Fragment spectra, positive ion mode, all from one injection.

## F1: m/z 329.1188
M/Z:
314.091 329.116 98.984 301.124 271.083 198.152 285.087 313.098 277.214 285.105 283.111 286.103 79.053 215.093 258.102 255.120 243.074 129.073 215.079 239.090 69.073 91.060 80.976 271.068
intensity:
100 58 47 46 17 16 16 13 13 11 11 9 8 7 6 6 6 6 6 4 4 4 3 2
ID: Best ion formula, uncertain: C22H17O3+. This scan alone may not settle the call. RT 383 s.

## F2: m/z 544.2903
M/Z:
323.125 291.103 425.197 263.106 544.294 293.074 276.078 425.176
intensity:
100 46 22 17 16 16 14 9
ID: Ion C30H42NO8+, likely [M+NH4]+ of C30H38O8; structure open. RT 383 s.

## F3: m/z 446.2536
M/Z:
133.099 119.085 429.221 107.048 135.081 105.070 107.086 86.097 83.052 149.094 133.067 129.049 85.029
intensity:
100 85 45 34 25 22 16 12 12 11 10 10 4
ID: Low-mass fragments fit 107.086 C8H11+, 86.097 C5H12N+. RT 389 s.

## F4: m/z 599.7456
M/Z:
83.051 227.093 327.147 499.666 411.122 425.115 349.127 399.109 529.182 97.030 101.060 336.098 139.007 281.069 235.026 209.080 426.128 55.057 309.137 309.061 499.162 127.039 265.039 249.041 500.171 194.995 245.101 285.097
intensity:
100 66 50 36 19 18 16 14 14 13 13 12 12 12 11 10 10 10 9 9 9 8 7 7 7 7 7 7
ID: Low-mass fragments fit 97.030 C5H5O2+, 83.051 C5H7O+. RT 389 s.

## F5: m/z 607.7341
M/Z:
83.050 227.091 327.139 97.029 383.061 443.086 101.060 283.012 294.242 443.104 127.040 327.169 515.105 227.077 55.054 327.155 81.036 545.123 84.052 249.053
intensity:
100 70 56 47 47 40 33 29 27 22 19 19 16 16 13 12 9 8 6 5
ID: Low-mass fragments fit 83.050 C5H7O+, 55.054 C4H7+. RT 390 s.

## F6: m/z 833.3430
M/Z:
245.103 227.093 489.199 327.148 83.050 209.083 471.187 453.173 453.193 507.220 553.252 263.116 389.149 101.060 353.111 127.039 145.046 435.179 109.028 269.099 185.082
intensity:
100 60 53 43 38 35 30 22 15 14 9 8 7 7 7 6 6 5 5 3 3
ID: Best ion formula, uncertain: C38H57O20+. Confidence 0.79. RT 390 s.
Peak formulas, by exact mass: 553.252 = C24H41O14+ | 507.220 = C26H35O10+ | 489.199 = C22H33O12+ | 471.187 = C22H31O11+ | 453.193 = C26H29O7+ | 353.111 = C13H21O11+ | 245.103 = C11H17O6+ | 227.093 = C11H15O5+ | 127.039 = C6H7O3+ | 109.028 = C6H5O2+ | 101.060 = C5H9O2+ | 83.050 = C5H7O+

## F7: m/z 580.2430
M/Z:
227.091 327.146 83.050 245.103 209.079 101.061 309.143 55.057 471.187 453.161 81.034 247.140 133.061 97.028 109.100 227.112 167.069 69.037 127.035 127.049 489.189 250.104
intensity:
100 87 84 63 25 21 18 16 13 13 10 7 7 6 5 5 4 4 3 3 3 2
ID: Low-mass fragments fit 101.061 C5H9O2+, 83.050 C5H7O+. RT 390 s.

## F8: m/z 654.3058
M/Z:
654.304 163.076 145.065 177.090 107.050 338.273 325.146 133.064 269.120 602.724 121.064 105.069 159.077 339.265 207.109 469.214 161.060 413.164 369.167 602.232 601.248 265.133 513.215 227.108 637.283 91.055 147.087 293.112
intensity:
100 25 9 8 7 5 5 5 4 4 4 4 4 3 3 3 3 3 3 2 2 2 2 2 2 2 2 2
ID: Best ion formula, uncertain: C39H44NO8+. Confidence 0.60. RT 390 s.
Peak formulas, by exact mass: 654.304 = precursor | 637.283 = C39H41O8+ | 369.167 = C29H21+ | 325.146 = C20H21O4+ | 227.108 = C15H15O2+ | 177.090 = C11H13O2+ | 163.076 = C10H11O2+ | 161.060 = C10H9O2+ | 145.065 = C10H9O+ | 133.064 = C9H9O+ | 121.064 = C8H9O+ | 107.050 = C7H7O+ | 91.055 = C7H7+

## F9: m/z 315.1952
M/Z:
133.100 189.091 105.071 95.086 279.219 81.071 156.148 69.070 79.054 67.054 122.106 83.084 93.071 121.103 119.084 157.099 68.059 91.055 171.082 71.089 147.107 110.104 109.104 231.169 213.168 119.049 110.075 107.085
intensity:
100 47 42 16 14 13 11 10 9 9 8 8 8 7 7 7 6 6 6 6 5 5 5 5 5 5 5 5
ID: Best ion formula, uncertain: C20H27O3+. This scan alone may not settle the call. Confidence 0.88. RT 391 s.
Peak formulas, by exact mass: 189.091 = C12H13O2+ | 171.082 = C12H11O+ | 133.100 = C10H13+ | 119.049 = C8H7O+ | 107.085 = C8H11+ | 105.071 = C8H9+ | 95.086 = C7H11+ | 93.071 = C7H9+ | 91.055 = C7H7+ | 81.071 = C6H9+ | 79.054 = C6H7+ | 69.070 = C5H9+ | 67.054 = C5H7+

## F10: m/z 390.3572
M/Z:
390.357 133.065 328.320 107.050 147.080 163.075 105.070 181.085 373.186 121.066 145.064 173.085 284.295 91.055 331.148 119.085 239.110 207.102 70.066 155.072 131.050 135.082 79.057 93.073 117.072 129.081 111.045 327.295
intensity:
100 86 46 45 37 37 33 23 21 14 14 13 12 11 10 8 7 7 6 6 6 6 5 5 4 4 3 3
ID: Best ion formula, uncertain: C22H48NO4+. RT 392 s.

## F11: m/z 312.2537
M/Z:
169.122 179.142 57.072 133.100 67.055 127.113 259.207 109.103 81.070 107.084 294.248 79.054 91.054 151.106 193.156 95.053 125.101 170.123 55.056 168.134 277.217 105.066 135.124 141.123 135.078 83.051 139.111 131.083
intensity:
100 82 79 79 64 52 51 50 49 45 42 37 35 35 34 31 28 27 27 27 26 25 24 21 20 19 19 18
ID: Ion formula C18H34NO3+; adduct and structure open. This scan alone may not settle the call. Confidence 0.98. RT 395 s.
Peak formulas, by exact mass: 277.217 = C18H29O2+ | 259.207 = C18H27O+ | 179.142 = C12H19O+ | 169.122 = C10H17O2+ | 139.111 = C9H15O+ | 133.100 = C10H13+ | 127.113 = C8H15O+ | 91.054 = C7H7+ | 81.070 = C6H9+ | 79.054 = C6H7+ | 67.055 = C5H7+

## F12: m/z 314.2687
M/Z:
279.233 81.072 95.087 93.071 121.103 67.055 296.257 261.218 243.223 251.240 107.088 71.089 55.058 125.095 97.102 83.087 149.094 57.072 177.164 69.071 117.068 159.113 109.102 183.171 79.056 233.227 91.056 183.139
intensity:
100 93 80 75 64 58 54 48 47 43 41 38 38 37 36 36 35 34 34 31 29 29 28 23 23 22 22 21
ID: Ion formula C18H36NO3+; adduct and structure open. Some main peaks are unassigned, so the spectrum may be mixed. RT 395 s.

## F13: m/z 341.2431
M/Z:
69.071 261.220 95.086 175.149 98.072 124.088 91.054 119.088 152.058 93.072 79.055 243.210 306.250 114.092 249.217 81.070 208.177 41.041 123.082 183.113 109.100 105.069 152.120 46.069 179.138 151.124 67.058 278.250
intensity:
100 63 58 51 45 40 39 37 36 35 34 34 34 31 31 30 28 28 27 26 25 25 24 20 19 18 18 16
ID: Best ion formula, uncertain: C18H33N2O4+. This scan alone may not settle the call. Confidence 0.81. RT 395 s.
Peak formulas, by exact mass: 249.217 = C12H29N2O3+ | 183.113 = C9H15N2O2+ | 179.138 = C7H19N2O3+ | 175.149 = C13H19+ | 151.124 = C9H15N2+ | 123.082 = C8H11O+ | 114.092 = C6H12NO+ | 109.100 = C8H13+ | 105.069 = C8H9+ | 95.086 = C7H11+ | 91.054 = C7H7+ | 81.070 = C6H9+ | 79.055 = C6H7+ | 69.071 = C5H9+

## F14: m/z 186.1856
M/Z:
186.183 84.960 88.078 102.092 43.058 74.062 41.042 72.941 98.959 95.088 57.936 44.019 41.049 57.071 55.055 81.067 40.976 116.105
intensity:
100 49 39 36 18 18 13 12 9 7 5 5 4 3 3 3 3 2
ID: Low-mass fragments fit 102.092 C5H12NO+, 57.071 C4H9+, 55.055 C4H7+. RT 396 s.

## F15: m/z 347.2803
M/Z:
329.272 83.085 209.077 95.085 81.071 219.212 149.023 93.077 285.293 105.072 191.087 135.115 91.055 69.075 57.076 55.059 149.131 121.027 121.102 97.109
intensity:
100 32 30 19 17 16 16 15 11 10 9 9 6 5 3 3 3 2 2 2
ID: Mass differences fit H2O to 329.272. Low-mass fragments fit 95.085 C7H11+, 91.055 C7H7+, 83.085 C6H11+, 81.071 C6H9+. Tentative formulas, best first: C20H35N4O+, score 0.22. RT 396 s.

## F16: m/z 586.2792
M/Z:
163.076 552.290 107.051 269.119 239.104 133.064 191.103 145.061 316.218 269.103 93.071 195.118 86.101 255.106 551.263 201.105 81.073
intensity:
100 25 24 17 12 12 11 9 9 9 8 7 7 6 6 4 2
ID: Ion C35H40NO7+, likely [M+NH4]+ of C35H36O7; structure open. Confidence 0.79. RT 397 s.
Peak formulas, by exact mass: 269.119 = C17H17O3+ | 269.103 = C13H17O6+ | 195.118 = C15H15+ | 163.076 = C10H11O2+ | 93.071 = C7H9+
Structure candidates for C35H36O7 [M+NH4]+, most likely first: OC(COc1ccc(Cc2ccc(OCC3CO3)cc2)cc1)COc1ccc(Cc2ccc(OCC3CO3)cc2)cc1 0.46 | CC1(Oc2ccc(Cc3ccc(OCC(O)COc4ccc(Cc5ccc(OCC6CO6)cc5)cc4)cc3)cc2)CO1 0.03 | other 0.51

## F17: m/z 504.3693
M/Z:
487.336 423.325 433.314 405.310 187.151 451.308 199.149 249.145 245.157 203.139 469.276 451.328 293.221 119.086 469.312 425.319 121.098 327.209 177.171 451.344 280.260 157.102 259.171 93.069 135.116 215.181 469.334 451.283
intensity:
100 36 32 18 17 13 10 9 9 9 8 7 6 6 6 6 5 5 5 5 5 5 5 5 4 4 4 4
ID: Ion C30H50NO5+, likely [M+NH4]+ of C30H46O5; structure open. RT 398 s.

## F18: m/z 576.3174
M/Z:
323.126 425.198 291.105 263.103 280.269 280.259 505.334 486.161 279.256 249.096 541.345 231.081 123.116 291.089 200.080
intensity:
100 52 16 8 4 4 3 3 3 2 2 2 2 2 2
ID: Best ion formula, uncertain: C31H46NO9+. Some main peaks are unassigned, so the spectrum may be mixed. RT 398 s.

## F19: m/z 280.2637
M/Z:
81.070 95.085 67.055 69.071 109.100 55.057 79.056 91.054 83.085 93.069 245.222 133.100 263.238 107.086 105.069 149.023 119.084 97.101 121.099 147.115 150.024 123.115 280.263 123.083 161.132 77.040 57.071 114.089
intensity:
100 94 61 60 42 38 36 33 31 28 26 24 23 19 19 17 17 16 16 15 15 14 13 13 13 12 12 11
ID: Ion formula C18H34NO+; adduct and structure open. Class: Fatty Acyls. Confidence 1.00. RT 398 s.
Peak formulas, by exact mass: 280.263 = precursor | 263.238 = C18H31O+ | 133.100 = C10H13+ | 109.100 = C8H13+ | 107.086 = C8H11+ | 105.069 = C8H9+ | 97.101 = C7H13+ | 95.085 = C7H11+ | 93.069 = C7H9+ | 91.054 = C7H7+ | 83.085 = C6H11+ | 81.070 = C6H9+ | 77.040 = C6H5+ | 69.071 = C5H9+ | 67.055 = C5H7+

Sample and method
Source given for the study: unidentified soil organisms
Mass spectrometer: TripleTOF 5600
Material: soil
Method: positive mode, TripleTOF 5600
Data set: Nitrogen deposition soil samples
MassIVE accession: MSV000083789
